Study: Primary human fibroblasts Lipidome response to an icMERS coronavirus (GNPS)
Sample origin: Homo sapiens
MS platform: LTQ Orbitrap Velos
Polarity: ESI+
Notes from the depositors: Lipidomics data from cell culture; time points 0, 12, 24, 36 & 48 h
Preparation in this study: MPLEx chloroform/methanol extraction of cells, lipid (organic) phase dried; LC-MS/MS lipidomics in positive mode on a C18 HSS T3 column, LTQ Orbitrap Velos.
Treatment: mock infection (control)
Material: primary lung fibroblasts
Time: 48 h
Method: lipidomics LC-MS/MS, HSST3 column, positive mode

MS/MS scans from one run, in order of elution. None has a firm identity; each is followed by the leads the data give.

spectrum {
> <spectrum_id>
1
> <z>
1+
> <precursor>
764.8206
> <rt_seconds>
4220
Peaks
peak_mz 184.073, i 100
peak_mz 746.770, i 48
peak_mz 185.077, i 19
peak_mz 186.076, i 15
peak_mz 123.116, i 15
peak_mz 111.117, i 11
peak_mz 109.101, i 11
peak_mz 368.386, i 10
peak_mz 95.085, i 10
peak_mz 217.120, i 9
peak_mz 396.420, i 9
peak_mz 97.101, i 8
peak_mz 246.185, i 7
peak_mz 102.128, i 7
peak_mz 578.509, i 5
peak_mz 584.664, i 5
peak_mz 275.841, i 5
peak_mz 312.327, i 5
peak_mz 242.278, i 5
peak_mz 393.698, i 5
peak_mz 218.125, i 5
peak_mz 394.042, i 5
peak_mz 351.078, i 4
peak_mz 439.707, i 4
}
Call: Fragments with one fitting formula: 123.116 C9H15+, 111.117 C8H15+, 109.101 C8H13+, 102.128 C6H16N+, 97.101 C7H13+, 95.085 C7H11+. No confident formula. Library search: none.

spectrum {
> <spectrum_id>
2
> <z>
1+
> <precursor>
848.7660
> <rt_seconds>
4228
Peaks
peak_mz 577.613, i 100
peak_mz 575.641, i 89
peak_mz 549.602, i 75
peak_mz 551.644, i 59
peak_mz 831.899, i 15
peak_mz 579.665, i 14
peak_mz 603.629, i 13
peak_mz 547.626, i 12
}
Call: Tentative composition C53H102NO6+.

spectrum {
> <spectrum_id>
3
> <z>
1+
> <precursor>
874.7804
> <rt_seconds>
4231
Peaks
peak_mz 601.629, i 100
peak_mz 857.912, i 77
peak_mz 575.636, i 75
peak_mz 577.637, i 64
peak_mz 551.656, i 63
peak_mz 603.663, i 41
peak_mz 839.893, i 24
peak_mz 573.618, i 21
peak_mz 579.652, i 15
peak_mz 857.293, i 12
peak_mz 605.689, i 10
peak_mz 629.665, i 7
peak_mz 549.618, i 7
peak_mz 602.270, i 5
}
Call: Tentative composition C55H104NO6+.

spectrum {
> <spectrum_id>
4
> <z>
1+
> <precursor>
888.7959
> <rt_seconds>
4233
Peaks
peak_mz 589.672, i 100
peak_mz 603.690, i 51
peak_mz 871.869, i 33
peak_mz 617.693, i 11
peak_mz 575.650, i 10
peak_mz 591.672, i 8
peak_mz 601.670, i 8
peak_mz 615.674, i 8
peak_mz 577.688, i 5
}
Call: Tentative composition C56H106NO6+.

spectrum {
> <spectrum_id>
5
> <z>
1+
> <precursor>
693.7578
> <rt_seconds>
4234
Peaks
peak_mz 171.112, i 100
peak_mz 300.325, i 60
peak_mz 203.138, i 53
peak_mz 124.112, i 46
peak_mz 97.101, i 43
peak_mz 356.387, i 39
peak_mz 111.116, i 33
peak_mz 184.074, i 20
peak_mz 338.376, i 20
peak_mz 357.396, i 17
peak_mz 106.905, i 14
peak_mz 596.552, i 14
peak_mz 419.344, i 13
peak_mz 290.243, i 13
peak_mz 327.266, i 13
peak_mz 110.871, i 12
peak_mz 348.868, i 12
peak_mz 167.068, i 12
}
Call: Fragments with one fitting formula: 124.112 C8H14N+, 111.116 C8H15+, 97.101 C7H13+. No confident formula. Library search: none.

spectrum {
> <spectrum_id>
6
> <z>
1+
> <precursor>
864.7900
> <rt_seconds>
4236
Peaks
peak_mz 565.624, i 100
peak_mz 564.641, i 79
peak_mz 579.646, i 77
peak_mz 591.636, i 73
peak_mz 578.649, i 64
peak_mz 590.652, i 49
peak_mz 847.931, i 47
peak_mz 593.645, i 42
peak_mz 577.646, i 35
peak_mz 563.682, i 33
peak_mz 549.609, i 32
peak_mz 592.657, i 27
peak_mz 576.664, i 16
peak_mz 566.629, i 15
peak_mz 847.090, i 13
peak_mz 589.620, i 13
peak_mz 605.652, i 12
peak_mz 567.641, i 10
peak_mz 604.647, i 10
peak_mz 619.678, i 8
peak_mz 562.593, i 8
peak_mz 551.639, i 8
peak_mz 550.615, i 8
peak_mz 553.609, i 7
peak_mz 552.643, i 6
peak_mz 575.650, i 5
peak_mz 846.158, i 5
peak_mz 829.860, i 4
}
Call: Tentative composition C54H104NO6+. The selected precursor is its M+2 isotope peak.

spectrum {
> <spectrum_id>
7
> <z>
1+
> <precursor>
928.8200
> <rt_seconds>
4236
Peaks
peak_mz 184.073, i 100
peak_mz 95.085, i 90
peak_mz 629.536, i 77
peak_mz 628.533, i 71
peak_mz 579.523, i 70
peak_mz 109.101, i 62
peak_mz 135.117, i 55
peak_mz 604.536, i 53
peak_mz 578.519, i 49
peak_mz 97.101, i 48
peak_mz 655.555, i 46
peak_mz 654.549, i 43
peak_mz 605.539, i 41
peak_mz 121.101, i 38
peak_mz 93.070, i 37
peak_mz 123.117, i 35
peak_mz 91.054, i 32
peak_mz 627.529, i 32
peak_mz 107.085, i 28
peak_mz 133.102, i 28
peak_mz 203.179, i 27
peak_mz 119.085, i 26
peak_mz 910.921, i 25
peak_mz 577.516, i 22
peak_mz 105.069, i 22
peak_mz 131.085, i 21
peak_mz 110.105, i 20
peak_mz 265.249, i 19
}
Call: Fragments with one fitting formula: 135.117 C10H15+, 133.102 C10H13+, 131.085 C10H11+, 123.117 C9H15+, 121.101 C9H13+, 119.085 C9H11+, 109.101 C8H13+, 107.085 C8H11+, 105.069 C8H9+, 97.101 C7H13+, 95.085 C7H11+, 93.070 C7H9+, 91.054 C7H7+. No confident formula. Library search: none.

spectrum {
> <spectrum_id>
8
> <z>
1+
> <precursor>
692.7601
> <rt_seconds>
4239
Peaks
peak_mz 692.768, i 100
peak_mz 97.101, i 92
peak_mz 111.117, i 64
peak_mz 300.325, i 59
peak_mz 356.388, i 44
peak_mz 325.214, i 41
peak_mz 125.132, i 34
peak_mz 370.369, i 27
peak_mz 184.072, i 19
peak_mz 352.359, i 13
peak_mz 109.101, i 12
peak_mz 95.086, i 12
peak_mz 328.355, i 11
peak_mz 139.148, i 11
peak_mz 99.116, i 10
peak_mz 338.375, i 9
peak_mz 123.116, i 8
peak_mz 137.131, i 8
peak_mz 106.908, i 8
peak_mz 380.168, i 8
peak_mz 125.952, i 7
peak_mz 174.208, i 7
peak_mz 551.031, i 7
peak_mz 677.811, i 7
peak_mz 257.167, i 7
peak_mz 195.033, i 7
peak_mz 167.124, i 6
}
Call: Reads as inorganic or metal-containing ion. This scan alone may not settle the call. Confidence 0.77.

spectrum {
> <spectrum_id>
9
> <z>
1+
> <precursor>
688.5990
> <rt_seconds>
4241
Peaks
peak_mz 123.117, i 100, ion C9H15+
peak_mz 109.101, i 93, ion C8H13+
peak_mz 95.085, i 59, ion C7H11+
peak_mz 97.101, i 47, ion C7H13+
peak_mz 608.653, i 33
peak_mz 111.117, i 29, ion C8H15+
peak_mz 518.565, i 29, ion C36H72N+
peak_mz 355.709, i 28
peak_mz 663.904, i 27
peak_mz 196.109, i 26
peak_mz 92.885, i 26
peak_mz 546.143, i 25
peak_mz 427.324, i 24
peak_mz 654.159, i 24
peak_mz 165.850, i 23
peak_mz 531.367, i 22
peak_mz 195.087, i 21
peak_mz 241.791, i 21
}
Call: Tentative composition C47H78NO2+. Confidence 0.70.

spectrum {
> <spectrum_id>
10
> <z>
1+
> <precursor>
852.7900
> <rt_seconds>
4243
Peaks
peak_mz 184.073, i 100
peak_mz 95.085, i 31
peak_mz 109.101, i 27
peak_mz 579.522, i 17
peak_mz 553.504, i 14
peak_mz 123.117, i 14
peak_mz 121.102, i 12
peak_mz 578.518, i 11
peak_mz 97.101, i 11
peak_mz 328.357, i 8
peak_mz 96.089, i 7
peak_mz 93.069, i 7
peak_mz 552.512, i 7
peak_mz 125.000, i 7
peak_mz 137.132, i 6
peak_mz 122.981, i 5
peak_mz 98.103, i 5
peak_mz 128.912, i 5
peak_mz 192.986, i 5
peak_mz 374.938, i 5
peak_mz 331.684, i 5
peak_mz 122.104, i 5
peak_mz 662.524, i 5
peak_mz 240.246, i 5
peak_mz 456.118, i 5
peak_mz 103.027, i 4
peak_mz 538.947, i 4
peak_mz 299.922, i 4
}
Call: Fragments with one fitting formula: 137.132 C10H17+, 123.117 C9H15+, 121.102 C9H13+, 109.101 C8H13+, 97.101 C7H13+, 95.085 C7H11+, 93.069 C7H9+. No confident formula. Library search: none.

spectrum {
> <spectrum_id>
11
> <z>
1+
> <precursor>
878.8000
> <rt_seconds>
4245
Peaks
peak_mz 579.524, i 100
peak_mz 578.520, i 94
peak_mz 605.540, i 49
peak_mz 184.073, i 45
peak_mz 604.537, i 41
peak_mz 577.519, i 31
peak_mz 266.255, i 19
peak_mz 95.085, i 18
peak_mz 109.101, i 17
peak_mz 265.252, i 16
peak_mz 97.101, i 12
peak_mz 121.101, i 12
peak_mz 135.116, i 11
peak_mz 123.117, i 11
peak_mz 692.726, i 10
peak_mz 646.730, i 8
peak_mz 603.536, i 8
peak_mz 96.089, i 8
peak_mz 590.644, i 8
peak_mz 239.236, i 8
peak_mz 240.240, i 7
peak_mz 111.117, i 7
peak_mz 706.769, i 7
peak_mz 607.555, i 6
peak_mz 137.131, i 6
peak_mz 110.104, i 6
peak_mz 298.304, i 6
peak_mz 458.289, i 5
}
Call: Fragments with one fitting formula: 137.131 C10H17+, 135.116 C10H15+, 123.117 C9H15+, 121.101 C9H13+, 111.117 C8H15+, 109.101 C8H13+, 97.101 C7H13+, 95.085 C7H11+. No confident formula. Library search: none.

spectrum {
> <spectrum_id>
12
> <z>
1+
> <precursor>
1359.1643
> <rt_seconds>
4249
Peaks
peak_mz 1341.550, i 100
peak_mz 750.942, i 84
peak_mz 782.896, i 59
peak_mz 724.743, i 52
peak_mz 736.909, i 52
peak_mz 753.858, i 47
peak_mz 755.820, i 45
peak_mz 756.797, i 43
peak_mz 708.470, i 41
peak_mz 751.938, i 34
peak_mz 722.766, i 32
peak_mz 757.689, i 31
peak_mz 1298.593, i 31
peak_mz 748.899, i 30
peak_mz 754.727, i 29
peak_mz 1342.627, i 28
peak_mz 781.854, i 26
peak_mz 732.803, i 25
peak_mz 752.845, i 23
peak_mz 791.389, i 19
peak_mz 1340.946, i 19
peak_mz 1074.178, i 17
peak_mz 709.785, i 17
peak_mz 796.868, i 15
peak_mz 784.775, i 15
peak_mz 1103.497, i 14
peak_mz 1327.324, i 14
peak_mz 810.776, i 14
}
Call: Tentative composition C94H152NO4+. Another ion of the same compound would help confirm this. Much of the strong signal is not assigned to this ion.

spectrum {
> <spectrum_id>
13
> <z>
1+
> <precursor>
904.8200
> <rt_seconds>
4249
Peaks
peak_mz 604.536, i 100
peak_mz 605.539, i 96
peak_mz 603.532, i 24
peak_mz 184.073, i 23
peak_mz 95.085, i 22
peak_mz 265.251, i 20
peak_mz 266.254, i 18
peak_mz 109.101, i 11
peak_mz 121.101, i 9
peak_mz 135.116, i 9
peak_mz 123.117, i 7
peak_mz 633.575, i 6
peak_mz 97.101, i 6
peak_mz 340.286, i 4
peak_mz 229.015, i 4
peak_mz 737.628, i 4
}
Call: Tentative composition C57H108NO6+. Likely class: Glycerolipids. The selected precursor is its M+2 isotope peak. Confidence 0.87.

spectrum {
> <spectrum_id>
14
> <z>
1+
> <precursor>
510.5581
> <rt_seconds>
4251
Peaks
peak_mz 272.294, i 100, ion C17H38NO+
peak_mz 356.388, i 64, ion C23H50NO+
peak_mz 510.560, i 52, ion C34H72NO+ (precursor)
peak_mz 338.377, i 46, ion C23H48N+
peak_mz 300.325, i 31, ion C19H42NO+
peak_mz 340.393, i 28, ion C23H50N+
peak_mz 282.315, i 20, ion C19H40N+
peak_mz 454.497, i 7, ion C30H64NO+ (loss of C4H8)
}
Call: Ion C34H72NO+, likely [M]+ of C34H72NO; structure open. Confidence 0.77.
Chance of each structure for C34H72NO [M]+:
CCCCCCCCCCCCCCCCC[N+](CCO)(CCCC)CCCCCCCCCCC (in silico), p=14%
something else, p=86%

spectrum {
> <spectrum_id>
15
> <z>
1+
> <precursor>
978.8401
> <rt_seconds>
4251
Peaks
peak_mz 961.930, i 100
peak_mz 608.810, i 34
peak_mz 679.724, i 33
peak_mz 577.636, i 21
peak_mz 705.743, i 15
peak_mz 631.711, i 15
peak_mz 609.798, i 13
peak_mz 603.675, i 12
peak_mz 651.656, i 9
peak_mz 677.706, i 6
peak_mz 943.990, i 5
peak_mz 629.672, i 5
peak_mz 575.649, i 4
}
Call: Tentative composition C63H112NO6+. This scan alone may not settle the call.

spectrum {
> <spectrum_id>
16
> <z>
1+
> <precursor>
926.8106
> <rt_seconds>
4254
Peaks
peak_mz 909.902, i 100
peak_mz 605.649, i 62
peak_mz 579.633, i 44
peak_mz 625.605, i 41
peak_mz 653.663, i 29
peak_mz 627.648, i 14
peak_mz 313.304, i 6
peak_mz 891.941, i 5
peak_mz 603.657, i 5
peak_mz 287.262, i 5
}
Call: Tentative composition C59H108NO6+. This scan alone may not settle the call.

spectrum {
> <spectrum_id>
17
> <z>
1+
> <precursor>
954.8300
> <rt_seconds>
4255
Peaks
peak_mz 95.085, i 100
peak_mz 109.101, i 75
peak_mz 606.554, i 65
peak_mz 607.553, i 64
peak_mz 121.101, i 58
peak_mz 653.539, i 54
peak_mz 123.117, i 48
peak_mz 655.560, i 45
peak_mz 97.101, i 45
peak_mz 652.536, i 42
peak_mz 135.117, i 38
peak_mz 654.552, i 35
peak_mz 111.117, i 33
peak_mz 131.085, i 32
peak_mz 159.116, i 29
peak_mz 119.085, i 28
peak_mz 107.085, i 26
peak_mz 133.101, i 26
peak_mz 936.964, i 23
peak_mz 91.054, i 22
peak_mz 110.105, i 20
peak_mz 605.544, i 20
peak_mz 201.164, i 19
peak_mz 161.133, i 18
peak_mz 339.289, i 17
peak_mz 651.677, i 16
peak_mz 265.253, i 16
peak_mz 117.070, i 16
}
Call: Fragments with one fitting formula: 159.116 C12H15+, 135.117 C10H15+, 133.101 C10H13+, 131.085 C10H11+, 123.117 C9H15+, 121.101 C9H13+, 119.085 C9H11+, 117.070 C9H9+, 111.117 C8H15+, 109.101 C8H13+, 107.085 C8H11+, 97.101 C7H13+, 95.085 C7H11+, 91.054 C7H7+. No confident formula. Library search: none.

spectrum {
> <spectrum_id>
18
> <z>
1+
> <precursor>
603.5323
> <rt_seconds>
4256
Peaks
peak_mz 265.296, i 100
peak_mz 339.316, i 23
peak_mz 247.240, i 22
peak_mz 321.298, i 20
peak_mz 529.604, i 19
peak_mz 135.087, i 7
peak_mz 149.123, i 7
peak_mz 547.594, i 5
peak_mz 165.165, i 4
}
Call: The ion is C39H71O4+. This scan alone may not settle the call. Much of the strong signal is not assigned to this ion.

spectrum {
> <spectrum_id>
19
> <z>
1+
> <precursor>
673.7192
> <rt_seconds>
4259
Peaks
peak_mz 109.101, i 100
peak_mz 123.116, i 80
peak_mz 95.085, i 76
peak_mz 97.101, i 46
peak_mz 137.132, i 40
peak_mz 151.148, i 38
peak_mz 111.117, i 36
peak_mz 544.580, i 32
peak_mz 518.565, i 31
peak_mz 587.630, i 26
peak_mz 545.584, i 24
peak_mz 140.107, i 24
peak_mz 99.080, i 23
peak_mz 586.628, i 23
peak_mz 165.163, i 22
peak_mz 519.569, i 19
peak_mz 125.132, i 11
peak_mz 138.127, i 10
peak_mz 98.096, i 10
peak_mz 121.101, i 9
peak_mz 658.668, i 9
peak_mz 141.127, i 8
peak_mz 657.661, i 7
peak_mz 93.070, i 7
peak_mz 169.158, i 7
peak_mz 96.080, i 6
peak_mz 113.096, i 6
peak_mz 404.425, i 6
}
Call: Fragments with one fitting formula: 165.163 C12H21+, 151.148 C11H19+, 138.127 C9H16N+, 137.132 C10H17+, 125.132 C9H17+, 123.116 C9H15+, 121.101 C9H13+, 111.117 C8H15+, 109.101 C8H13+, 98.096 C6H12N+, 97.101 C7H13+, 96.080 C6H10N+, 95.085 C7H11+, 93.070 C7H9+. No confident formula. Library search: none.
